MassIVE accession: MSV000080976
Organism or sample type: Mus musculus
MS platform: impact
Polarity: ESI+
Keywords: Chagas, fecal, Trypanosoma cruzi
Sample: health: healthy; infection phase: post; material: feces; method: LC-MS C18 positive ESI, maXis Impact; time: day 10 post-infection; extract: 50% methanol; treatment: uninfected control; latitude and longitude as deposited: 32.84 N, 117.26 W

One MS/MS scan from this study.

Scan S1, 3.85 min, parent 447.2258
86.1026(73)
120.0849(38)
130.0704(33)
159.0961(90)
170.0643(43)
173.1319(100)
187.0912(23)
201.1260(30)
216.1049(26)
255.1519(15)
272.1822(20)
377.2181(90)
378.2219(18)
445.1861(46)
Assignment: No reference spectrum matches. Tentative formulas, best first: C26H31N4OS+ 0.09.
